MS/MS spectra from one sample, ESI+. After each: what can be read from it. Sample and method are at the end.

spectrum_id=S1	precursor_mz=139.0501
{93.045, 100} (C5H5N2+ (loss of CH2O2))
{94.050, 15}
{95.024, 3}
{95.058, 5}
{95.074, 3}
{96.069, 2}
{97.047, 3}
{110.058, 3}
{110.978, 2}
{121.039, 56} (C6H5N2O+ (loss of H2O))
{121.067, 4}
{122.044, 4}
{139.049, 11} (C6H7N2O2+ precursor)
//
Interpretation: Tentatively Urocanic acid, O=C(O)C=Cc1cnc[nH]1 (C6H6N2O2, [M+H]+). A better scan would help confirm this. Estimated probability 0.52. tR 0.3 min.
Structure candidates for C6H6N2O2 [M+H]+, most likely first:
Urocanic acid, O=C(O)C=Cc1cnc[nH]1, p=0.52
1H-1,4-diazepine-2-carboxylic acid, O=C(O)C1=CN=CC=CN1, p=0.07
none of these, p=0.41

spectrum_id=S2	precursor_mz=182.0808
{91.056, 100}
{95.050, 46} (C6H7O+ from *c1ccc(O)cc1)
{107.049, 35} (C7H7O+ hydroxybenzyl)
{119.049, 74} (C8H7O+ (loss of CH5NO2))
{119.070, 8}
{120.054, 11}
{121.065, 8} (C8H9O+ (loss of CH3NO2))
{123.044, 48} (C7H7O2+ (loss of C2H5NO))
{124.049, 10}
{135.092, 15}
{136.075, 55} (C8H10NO+ tyrosine immonium)
{137.079, 11}
{147.043, 10} (C9H7O2+ (loss of H2O + NH3))
{163.085, 9}
//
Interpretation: [M+H]+ of C9H11NO3, probably Tyrosine, NC(Cc1ccc(O)cc1)C(=O)O. Estimated probability 0.86. tR 0.4 min.
Structure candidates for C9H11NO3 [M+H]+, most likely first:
Tyrosine, NC(Cc1ccc(O)cc1)C(=O)O, p=0.86
none of these, p=0.14

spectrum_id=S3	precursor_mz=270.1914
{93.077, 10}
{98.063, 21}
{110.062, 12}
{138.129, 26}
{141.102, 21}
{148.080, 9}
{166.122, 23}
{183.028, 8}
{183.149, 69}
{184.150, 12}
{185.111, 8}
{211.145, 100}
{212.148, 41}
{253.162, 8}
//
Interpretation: Tentative composition C12H24N5O2+. A better scan would help confirm this. tR 0.7 min.

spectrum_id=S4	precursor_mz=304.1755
{98.060, 10} (C5H8NO+)
{120.080, 24} (C8H10N+)
{170.094, 9}
{172.111, 16} (C12H14N+)
{175.085, 8}
{176.083, 8}
{200.110, 17}
{201.113, 10} (C11H13N4+)
{217.132, 72} (C11H15N5+•)
{217.160, 13}
{245.127, 100} (C14H17N2O2+ (loss of CH5N3))
{246.129, 9}
{247.138, 12}
{304.178, 12} (C15H22N5O2+ precursor)
//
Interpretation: [M+H]+ of C15H21N5O2; probably N=C(N)NCCCC1NC(=O)C(Cc2ccccc2)NC1=O or a near isomer. Estimated probability 0.74. tR 0.7 min.
Structure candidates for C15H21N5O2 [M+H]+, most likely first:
N=C(N)NCCCC1NC(=O)C(Cc2ccccc2)NC1=O, p=0.74
none of these, p=0.26

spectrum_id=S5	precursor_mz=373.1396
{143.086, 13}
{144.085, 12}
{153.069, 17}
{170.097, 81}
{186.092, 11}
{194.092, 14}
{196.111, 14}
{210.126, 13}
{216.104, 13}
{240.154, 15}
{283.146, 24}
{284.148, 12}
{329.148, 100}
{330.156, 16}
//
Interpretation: By mass alone: 143.086 C11H11+. tR 1.3 min.

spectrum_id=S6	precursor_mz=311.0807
{92.051, 7}
{108.045, 38} (C6H6NO+)
{127.051, 4}
{141.053, 6}
{154.061, 14} (C6H8N3O2+ from *Nc1cc(OC)nc(OC)n1)
{155.069, 5}
{156.011, 26} (C6H6NO2S+ from *S(=O)(=O)c1ccc(N)cc1)
{156.077, 100} (C6H10N3O2+ from *Nc1cc(OC)nc(OC)n1)
{157.080, 8}
{173.058, 13} (C9H7N3O+•)
{218.023, 10} (C6H8N3O4S+ from *S(=O)(=O)Nc1cc(OC)nc(OC)n1)
{230.078, 6}
{245.103, 16} (C12H13N4O2+ (loss of H2O2S))
{311.080, 15} (C12H15N4O4S+ precursor)
//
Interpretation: [M+H]+ of C12H14N4O4S, probably Sulfadimethoxine, COc1cc(NS(=O)(=O)c2ccc(N)cc2)nc(OC)n1. Estimated probability 0.78. tR 3.8 min.
Structure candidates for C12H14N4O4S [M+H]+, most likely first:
Sulfadimethoxine, COc1cc(NS(=O)(=O)c2ccc(N)cc2)nc(OC)n1, p=0.78
sulphamoprine, COc1cc(OC)nc(NS(=O)(=O)c2ccc(N)cc2)n1, p=0.09
Sulfadoxine, COc1ncnc(NS(=O)(=O)c2ccc(N)cc2)c1OC, p=0.05
none of these, p=0.08

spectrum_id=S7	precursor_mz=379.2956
{129.069, 26} (C10H9+)
{147.081, 46}
{163.075, 68} (C10H11O2+)
{175.075, 41} (C11H11O2+)
{175.111, 35} (C12H15O+)
{189.090, 30} (C12H13O2+)
{199.112, 25} (C14H15O+)
{203.106, 33} (C13H15O2+)
{245.190, 60} (C17H25O+)
{273.186, 39}
{290.210, 24} (C18H28NO2+ (loss of C4H11NO))
{344.258, 100} (C22H34NO2+ (loss of H2O + NH3))
{345.261, 26}
{361.285, 62} (C22H37N2O2+ (loss of H2O))
//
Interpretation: Tentative composition C22H39N2O3+. Estimated probability 0.54. tR 4.8 min.

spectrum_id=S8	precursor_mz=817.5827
{159.116, 6}
{161.135, 4}
{175.146, 3}
{193.123, 4}
{247.167, 3}
{313.221, 4}
{337.250, 12}
{343.258, 3}
{345.282, 4}
{355.262, 100} (C24H35O2+)
{356.266, 27}
{373.275, 51}
{374.274, 10}
{431.283, 4}
//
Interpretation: The ion is C48H81O10+. A better scan would help confirm this. Estimated probability 0.96. tR 4.8 min.

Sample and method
Organism or sample type: Mus musculus
Instrument: impact
Study design: Mouse caecum tissue extracts were profiled by untargeted LC-MS/MS to study metabolites linked to intestinal FXR agonism and colon cancer. Runs include healthy caecum samples, colorectal cancer samples, solvent blanks, wash runs and standard mixes.
Method: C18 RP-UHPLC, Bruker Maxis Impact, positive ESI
Material: caecum tissue
Health: healthy
Extract: methanol-water (1:1)
Dataset: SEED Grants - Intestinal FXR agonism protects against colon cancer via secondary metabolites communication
Tags: SEED Grants, Mouse, GNPS, Metabolomics
